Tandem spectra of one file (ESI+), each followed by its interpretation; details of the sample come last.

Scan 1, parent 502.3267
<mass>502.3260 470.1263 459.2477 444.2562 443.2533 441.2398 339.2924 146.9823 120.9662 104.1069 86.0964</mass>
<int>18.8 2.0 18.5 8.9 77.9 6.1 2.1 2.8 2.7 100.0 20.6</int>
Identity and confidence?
Fragments: 443.2533 C21H41NaO6P+, 104.1069 C5H14NO+, 86.0964 C5H12N+. Ion C24H50NNaO6P+, likely [M+Na]+ of C24H50NO6P; structure open. Likely class: Glycerophospholipids. Estimated probability 0.99. Retention 466 s.

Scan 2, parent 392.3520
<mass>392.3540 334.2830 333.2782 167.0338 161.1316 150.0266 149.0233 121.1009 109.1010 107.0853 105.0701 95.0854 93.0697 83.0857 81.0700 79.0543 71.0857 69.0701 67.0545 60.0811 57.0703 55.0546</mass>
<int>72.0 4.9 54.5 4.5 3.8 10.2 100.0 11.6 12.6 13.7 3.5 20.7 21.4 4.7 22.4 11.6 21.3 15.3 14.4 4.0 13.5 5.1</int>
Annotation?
Assigned ions: 333.2782 C22H37O2+, 81.0700 C6H9+. The ion is C25H46NO2+. Estimated probability 0.97. Retention 467 s.

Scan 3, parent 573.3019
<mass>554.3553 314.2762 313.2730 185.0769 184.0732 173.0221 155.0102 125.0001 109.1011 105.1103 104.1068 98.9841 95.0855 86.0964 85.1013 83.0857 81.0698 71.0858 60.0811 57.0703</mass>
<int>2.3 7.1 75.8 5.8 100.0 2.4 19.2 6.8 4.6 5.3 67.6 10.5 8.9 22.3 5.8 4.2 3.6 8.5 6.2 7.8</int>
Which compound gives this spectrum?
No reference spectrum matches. No formula scored well. Small ions: 104.1068 C5H14NO+, 95.0855 C7H11+, 86.0964 C5H12N+, 85.1013 C6H13+, 71.0858 C5H11+, 60.0811 C3H10N+, 57.0703 C4H9+. Possible markers: 104.1068 (choline). Retention 468 s.

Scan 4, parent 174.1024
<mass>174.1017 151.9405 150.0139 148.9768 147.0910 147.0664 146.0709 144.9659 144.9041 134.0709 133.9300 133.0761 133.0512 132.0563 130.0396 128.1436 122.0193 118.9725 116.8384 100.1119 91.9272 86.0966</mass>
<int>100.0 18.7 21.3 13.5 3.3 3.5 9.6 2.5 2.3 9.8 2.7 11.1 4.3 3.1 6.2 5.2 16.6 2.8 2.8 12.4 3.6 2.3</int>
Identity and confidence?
Best ion formula, uncertain: C10H12N3+. The call may need more than this one scan. Retention 468 s.

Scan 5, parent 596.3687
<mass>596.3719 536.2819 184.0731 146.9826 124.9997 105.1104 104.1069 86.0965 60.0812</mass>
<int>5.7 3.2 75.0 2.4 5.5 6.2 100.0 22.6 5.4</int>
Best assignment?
Fragments: 184.0731 C5H15NO4P+, 124.9997 C2H6O4P+, 104.1069 C5H14NO+, 86.0965 C5H12N+, 60.0812 C3H10N+. Tentatively the lipid LPC 24:6 (C32H54NO7P, [M+H]+). Estimated probability 0.58. Retention 469 s.

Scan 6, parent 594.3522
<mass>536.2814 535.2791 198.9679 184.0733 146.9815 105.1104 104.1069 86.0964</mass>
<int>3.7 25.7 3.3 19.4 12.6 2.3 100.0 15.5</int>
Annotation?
Peaks explained: 535.2791 C27H45NaO7P+, 146.9815 C2H5NaO4P+, 104.1069 C5H14NO+, 86.0964 C5H12N+. Tentatively the lipid LPC 22:4 (C30H54NO7P, [M+Na]+). Estimated probability 0.62. Retention 471 s.

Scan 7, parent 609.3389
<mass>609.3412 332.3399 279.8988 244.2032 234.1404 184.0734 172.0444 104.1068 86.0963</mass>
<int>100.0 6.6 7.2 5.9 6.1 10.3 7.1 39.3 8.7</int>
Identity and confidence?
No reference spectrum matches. No formula scored well. Small ions: 104.1068 C5H14NO+, 86.0963 C5H12N+. Possible markers: 104.1068 (choline). Retention 474 s.

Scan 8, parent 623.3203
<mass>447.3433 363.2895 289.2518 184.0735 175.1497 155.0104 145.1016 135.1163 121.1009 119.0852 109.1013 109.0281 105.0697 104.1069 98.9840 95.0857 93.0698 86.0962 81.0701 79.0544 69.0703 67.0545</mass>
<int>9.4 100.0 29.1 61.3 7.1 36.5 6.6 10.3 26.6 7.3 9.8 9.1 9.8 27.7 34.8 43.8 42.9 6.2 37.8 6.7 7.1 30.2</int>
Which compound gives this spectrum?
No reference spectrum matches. No formula scored well. Small ions: 135.1163 C10H15+, 121.1009 C9H13+, 105.0697 C8H9+, 104.1069 C5H14NO+, 95.0857 C7H11+, 93.0698 C7H9+, 81.0701 C6H9+, 67.0545 C5H7+. Possible markers: 104.1069 (choline). Retention 476 s.

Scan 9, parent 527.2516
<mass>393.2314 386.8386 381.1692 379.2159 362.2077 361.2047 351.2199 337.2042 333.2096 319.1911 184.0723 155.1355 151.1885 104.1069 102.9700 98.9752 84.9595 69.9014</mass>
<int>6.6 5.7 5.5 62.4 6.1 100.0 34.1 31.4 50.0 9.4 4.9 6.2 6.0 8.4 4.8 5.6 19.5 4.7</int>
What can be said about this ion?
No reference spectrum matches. No formula scored well. Precursor loses C6H8O6 to 351.2199. Small ions: 104.1069 C5H14NO+. Retention 476 s.

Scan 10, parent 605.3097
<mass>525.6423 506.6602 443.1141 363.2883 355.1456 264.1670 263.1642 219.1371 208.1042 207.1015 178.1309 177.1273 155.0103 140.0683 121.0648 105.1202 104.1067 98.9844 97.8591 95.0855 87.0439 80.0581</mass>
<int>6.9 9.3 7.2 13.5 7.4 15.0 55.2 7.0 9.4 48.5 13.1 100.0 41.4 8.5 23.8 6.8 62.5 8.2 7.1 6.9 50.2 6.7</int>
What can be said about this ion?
Best ion formula, uncertain: C29H50O11P+. This ion alone may not settle the call. Estimated probability 0.71. Retention 476 s.

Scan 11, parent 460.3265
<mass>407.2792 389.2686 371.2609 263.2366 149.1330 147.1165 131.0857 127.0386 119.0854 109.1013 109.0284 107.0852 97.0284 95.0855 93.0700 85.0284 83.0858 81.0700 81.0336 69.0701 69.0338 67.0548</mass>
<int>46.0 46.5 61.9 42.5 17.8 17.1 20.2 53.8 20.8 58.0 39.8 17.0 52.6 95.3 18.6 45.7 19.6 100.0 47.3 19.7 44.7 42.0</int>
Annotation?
Fragment formulas: 127.0386 C6H7O3+, 109.1013 C8H13+, 97.0284 C5H5O2+, 95.0855 C7H11+, 81.0700 C6H9+, 81.0336 C5H5O+. Tentatively the lipid FA 18:2 ester of glucose (C24H42O7, [M+NH4]+). Estimated probability 0.51. Retention 478 s.

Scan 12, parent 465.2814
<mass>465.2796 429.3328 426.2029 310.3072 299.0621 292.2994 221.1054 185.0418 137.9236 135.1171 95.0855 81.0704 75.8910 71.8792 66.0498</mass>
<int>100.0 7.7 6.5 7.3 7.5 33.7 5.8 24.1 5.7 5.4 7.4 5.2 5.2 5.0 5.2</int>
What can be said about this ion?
The ion is C24H42NaO7+. This ion alone may not settle the call. Retention 479 s.

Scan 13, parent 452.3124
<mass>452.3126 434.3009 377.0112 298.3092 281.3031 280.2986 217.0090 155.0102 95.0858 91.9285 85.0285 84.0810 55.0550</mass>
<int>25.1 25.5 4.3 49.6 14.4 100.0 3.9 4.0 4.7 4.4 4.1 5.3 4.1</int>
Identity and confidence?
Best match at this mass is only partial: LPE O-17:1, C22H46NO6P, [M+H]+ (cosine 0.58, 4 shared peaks). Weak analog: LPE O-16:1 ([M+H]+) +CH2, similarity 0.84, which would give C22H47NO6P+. Ranked ion formulas (unconfirmed): C22H47NO6P+, score 0.79; C24H42N3O5+, score 0.16. The first would be C22H46NO6P as [M+H]+. If C22H47NO6P+: fragment formulas: 298.3092 C19H40NO+, 280.2986 C19H38N+. Precursor loses H2O to 434.3009. Retention 480 s.

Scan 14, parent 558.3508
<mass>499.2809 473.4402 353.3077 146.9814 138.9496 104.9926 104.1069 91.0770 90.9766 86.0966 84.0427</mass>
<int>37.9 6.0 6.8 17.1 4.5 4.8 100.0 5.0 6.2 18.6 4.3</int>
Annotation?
Assigned ions: 499.2809 C24H45NaO7P+, 104.1069 C5H14NO+. Tentatively the lipid LPC 19:1 (C27H54NO7P, [M+Na]+). Estimated probability 0.50. Retention 480 s.

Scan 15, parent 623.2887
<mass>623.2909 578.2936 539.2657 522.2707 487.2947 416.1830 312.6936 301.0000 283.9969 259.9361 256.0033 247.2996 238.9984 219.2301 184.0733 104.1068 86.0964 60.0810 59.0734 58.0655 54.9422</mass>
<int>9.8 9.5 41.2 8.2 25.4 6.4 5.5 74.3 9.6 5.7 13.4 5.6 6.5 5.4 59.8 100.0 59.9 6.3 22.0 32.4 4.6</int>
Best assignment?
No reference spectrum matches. No formula scored well. Small ions: 104.1068 C5H14NO+, 86.0964 C5H12N+, 60.0810 C3H10N+, 58.0655 C3H8N+. Possible markers: 104.1068 (choline). Retention 483 s.

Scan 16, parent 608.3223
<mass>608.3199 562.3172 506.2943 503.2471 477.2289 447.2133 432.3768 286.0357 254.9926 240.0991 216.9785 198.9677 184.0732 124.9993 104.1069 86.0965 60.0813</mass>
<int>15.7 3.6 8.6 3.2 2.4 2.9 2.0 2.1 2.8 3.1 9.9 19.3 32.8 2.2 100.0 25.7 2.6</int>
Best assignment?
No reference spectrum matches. Ranked ion formulas (unconfirmed): C30H51NNaO8S+, score 0.30. Small ions: 104.1069 C5H14NO+, 86.0965 C5H12N+. Possible markers: 104.1069 (choline). Retention 483 s.

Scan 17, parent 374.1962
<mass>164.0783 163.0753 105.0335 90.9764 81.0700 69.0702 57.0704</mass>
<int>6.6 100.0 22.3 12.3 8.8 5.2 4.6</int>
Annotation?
Fragment formulas: 163.0753 C10H11O2+, 105.0335 C7H5O+. Ion C21H28NO5+, likely [M+NH4]+ of C21H24O5; structure open. Likely class: Benzene and substituted derivatives. Estimated probability 0.88. Retention 484 s.
Candidates for C21H24O5 [M+NH4]+, with the chance of each: 16% CC(COC(C)C(C)OC(=O)c1ccccc1)OC(=O)c1ccccc1 (in silico); 84% other

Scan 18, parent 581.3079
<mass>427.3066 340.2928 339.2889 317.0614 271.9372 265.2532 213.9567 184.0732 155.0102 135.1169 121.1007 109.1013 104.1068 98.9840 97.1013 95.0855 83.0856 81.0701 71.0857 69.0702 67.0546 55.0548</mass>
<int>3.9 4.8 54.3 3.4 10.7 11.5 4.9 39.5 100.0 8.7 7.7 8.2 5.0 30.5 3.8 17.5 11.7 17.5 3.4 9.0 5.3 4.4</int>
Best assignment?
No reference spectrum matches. No formula scored well. Small ions: 135.1169 C10H15+, 121.1007 C9H13+, 109.1013 C8H13+, 95.0855 C7H11+, 83.0856 C6H11+, 81.0701 C6H9+, 69.0702 C5H9+, 67.0546 C5H7+. Retention 485 s.

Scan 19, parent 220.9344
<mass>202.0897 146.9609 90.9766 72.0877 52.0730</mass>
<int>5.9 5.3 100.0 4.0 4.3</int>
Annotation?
Likely inorganic or metal-containing ion. Estimated probability 0.65. Retention 485 s.

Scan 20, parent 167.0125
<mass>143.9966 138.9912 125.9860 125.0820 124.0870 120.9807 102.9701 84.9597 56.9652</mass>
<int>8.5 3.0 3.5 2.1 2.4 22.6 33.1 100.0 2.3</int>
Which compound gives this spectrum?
Likely inorganic or metal-containing ion. Estimated probability 0.80. Retention 486 s.

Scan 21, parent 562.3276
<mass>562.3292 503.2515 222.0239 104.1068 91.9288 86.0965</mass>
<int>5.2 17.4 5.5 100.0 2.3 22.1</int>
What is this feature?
Fragment formulas: 503.2515 C23H45KO7P+, 104.1068 C5H14NO+, 86.0965 C5H12N+. Tentatively the lipid LPC 18:0 (C26H54NO7P, [M+K]+). Estimated probability 0.56. Retention 487 s.

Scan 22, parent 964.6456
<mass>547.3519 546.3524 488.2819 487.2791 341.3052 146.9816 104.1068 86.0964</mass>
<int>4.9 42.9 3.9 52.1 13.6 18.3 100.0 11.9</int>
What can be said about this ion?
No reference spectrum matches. No formula scored well. Small ions: 104.1068 C5H14NO+, 86.0964 C5H12N+. Possible markers: 104.1068 (choline). Retention 487 s.

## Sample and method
Organism: Homo sapiens
Instrument: Q Exactive
Study design: NIST SRM 1950 human serum was extracted and serially diluted to benchmark feature-based molecular networking. Dilution factors were run in triplicate with control samples, blanks, QCs and washes.
Sample: extract: 80% ethanol; dose: dilution factor 1; material: serum (NIST SRM 1950); method: C18 Polar column, Q Exactive, LC-MS/MS
Dataset: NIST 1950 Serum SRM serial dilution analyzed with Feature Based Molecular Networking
